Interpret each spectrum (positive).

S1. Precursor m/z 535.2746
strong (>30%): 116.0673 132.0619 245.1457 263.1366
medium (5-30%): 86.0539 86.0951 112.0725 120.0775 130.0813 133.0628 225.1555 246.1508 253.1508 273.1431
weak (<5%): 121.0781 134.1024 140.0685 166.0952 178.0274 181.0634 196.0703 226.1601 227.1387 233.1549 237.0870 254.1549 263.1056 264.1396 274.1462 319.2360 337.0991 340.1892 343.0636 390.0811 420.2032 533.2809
C26H39N4O8+; most likely C26H38N4O8 as [M+H]+. No structure assigned. It comes off at 221 s.

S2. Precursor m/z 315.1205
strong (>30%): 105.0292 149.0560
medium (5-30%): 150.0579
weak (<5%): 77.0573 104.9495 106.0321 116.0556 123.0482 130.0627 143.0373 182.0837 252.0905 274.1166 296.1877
The ion is C18H19O5+. Much of the strong signal is not assigned to this ion. It comes off at 225 s.

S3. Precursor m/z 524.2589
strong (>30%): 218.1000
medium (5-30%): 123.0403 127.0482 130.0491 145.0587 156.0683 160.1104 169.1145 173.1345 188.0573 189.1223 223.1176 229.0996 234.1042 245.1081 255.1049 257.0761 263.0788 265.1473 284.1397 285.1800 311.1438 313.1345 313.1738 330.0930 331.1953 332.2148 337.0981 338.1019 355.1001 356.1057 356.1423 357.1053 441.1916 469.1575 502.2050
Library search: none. No confident formula. Small ions: 145.0587 C5H9N2O3+, 130.0491 C5H8NO3+, 127.0482 C5H7N2O2+. It comes off at 234 s.

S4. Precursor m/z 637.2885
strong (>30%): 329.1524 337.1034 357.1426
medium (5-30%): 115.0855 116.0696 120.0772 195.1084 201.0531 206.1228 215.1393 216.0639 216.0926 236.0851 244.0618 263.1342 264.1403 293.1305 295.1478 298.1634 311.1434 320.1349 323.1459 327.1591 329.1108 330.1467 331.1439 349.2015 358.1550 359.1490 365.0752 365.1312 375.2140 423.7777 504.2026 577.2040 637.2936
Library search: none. No confident formula. Small ions: 116.0696 C5H10NO2+, 115.0855 C5H11N2O+. It comes off at 237 s.

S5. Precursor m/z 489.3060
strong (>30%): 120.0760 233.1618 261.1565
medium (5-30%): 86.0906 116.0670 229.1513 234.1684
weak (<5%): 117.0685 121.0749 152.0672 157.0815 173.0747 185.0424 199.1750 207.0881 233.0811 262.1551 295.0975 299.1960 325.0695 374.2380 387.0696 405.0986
C26H41N4O5+; most likely C26H40N4O5 as [M+H]+. No structure assigned. A better scan would help confirm this. It comes off at 245 s.

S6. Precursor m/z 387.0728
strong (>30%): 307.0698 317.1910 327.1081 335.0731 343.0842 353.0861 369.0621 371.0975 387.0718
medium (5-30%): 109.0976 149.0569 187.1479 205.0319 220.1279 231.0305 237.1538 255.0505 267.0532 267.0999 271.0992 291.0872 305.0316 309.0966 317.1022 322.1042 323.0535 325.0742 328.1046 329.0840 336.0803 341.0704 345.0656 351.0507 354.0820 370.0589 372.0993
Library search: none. No confident formula. Precursor loses 2 H2O to 351.0507, CH2O2 + H2O to 323.0535. It comes off at 245 s.

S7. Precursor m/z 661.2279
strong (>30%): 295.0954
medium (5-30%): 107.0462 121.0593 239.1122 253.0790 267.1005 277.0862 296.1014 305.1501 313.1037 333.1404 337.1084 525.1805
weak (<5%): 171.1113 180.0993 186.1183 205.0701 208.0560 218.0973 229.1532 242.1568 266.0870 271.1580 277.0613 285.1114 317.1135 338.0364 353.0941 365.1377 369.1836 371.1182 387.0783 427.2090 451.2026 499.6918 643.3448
The ion is C36H37O12+. Another ion of the same compound would help confirm this. It comes off at 247 s.

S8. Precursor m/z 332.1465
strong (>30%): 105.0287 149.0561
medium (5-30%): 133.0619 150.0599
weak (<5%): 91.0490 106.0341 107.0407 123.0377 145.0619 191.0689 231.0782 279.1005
The ion is C18H22NO5+. A better scan would help confirm this. Much of the strong signal is not assigned to this ion. It comes off at 258 s.

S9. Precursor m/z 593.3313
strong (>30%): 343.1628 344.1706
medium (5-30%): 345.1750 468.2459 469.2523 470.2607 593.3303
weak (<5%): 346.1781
Peaks explained: 469.2523 C28H37O6+, 344.1706 C22H22N3O+, 343.1628 C19H23N2O4+. C33H45N4O6+; most likely C33H44N4O6 as [M+H]+. No structure assigned. It comes off at 264 s.
Ranked candidates for C33H44N4O6 [M+H]+: CCC1=C(C)C(Cc2[nH]c(C=C3N=C(CC4NC(=O)C(C)C4CC)C(C)=C3CCC(=O)O)c(CCC(=O)O)c2C)NC1=O (in silico) (0.16); other (0.84)

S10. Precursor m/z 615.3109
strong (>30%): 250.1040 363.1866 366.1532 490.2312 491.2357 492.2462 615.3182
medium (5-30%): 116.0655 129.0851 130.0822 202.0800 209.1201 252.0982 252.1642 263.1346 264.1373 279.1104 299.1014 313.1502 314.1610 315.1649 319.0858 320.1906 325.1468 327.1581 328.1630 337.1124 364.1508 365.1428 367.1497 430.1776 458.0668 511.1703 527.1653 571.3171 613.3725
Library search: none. No confident formula. Precursor loses CO2 to 571.3171. It comes off at 266 s.

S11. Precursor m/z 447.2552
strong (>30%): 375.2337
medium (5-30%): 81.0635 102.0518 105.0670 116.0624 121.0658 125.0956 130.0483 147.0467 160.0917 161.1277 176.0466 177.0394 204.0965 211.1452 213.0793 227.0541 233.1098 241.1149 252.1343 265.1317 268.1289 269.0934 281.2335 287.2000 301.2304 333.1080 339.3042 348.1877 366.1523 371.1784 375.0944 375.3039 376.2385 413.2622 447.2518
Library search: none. No confident formula. Small ions: 130.0483 C5H8NO3+, 125.0956 C8H13O+. It comes off at 266 s.

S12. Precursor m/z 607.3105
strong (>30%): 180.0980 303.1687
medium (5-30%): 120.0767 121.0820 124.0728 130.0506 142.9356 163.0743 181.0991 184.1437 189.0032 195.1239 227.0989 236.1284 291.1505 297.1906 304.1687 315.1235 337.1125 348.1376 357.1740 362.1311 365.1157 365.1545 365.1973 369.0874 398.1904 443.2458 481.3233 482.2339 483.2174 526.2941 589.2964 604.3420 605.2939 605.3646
C33H43N4O7+; most likely C33H42N4O7 as [M+H]+. No structure assigned. A better scan would help confirm this. It comes off at 279 s.

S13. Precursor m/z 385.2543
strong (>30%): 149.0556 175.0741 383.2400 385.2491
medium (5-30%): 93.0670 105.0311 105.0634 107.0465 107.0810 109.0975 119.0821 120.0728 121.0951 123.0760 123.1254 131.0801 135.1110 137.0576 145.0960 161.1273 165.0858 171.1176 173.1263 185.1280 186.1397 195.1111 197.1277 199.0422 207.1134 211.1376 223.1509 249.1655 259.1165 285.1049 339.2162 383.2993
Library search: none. No confident formula. Small ions: 135.1110 C5H15N2O2+, 121.0951 C4H13N2O2+. It comes off at 288 s.

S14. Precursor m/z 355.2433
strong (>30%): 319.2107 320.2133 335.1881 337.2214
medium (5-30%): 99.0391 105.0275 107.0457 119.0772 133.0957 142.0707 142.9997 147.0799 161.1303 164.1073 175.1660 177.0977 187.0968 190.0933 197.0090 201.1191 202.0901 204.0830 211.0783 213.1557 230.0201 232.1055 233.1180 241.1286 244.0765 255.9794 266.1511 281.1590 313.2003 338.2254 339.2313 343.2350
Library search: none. No confident formula. Small ions: 161.1303 C12H17+. It comes off at 293 s.

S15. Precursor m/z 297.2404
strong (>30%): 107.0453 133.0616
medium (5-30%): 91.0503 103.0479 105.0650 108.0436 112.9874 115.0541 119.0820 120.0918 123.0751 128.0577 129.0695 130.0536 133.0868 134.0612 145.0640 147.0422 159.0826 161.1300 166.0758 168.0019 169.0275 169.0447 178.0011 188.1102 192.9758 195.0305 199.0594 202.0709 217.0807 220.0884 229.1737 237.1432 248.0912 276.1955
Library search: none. No confident formula. It comes off at 293 s.

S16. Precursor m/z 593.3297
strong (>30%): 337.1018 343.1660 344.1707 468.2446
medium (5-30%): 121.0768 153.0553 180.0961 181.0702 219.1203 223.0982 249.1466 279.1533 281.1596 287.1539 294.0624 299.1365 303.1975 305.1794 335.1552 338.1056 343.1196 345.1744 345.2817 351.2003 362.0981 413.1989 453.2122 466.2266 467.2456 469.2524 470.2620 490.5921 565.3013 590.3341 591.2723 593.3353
Main product ions: 469.2524 C28H37O6+, 468.2446 C26H34N3O5+, 466.2266 C26H32N3O5+, 344.1707 C22H22N3O+, 343.1660 C24H23O2+, 299.1365 C17H19N2O3+. Ion formula probably C33H45N4O6+. It comes off at 299 s.
Ranked candidates for C33H44N4O6 [M+H]+: Urobilinogen, CCC1=C(C)C(Cc2[nH]c(Cc3[nH]c(CC4NC(=O)C(C)=C4CC)c(C)c3CCC(=O)O)c(CCC(=O)O)c2C)NC1=O (0.46); other (0.54)

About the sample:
Organism: Mus musculus
Instrument: maXis
Material: feces
Strain: C57BL/6NHsd
Project: Letrozole Treated Mice Fecal Metabolome
MassIVE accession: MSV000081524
